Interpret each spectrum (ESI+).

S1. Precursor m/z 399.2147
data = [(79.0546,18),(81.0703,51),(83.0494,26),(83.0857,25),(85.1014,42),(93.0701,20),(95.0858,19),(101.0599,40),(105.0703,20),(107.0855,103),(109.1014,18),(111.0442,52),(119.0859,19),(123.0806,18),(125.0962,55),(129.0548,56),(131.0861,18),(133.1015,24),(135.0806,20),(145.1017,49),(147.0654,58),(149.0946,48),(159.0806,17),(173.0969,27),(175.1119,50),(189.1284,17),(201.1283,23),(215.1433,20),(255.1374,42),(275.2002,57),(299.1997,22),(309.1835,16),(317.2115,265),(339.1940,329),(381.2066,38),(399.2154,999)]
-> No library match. Formula: undetermined. Fragments with one fitting formula: 147.0654 C6H11O4+, 129.0548 C6H9O3+, 107.0855 C8H11+. RT = 8.1 min

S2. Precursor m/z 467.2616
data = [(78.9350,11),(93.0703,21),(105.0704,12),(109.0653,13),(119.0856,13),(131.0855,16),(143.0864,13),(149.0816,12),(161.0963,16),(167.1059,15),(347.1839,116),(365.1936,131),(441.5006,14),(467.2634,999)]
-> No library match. Formula: undetermined. Fragments with one fitting formula: 131.0855 C10H11+, 119.0856 C9H11+, 93.0703 C7H9+. RT = 8.1 min

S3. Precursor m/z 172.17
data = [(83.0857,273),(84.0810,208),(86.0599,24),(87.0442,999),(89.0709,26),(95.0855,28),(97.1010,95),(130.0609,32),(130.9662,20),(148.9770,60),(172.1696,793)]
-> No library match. Formula: undetermined. Fragments with one fitting formula: 97.1010 C7H13+, 84.0810 C5H10N+, 83.0857 C6H11+. Possible markers: 84.0810 (lysine or pipecolate immonium). RT = 10.3 min

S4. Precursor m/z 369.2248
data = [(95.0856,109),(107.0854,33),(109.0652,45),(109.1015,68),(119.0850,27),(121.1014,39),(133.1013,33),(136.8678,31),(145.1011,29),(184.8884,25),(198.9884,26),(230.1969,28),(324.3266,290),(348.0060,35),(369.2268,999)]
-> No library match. Formula: undetermined. Fragments with one fitting formula: 109.1015 C8H13+, 109.0652 C7H9O+, 95.0856 C7H11+. RT = 10.5 min

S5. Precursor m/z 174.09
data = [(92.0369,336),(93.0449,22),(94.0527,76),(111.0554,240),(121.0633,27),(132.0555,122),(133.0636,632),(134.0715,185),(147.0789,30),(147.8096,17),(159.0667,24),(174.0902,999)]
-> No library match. Formula: undetermined. Fragments with one fitting formula: 134.0715 C7H8N3+, 132.0555 C7H6N3+. RT = 11.8 min

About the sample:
Source given for the study: environmental samples
Instrument: Q Exactive
Extract: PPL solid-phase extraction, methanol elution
Material: seawater dissolved organic matter
Method: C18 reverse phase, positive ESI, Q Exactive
Latitude and longitude as deposited: 34.85 N, 121.53 W
Data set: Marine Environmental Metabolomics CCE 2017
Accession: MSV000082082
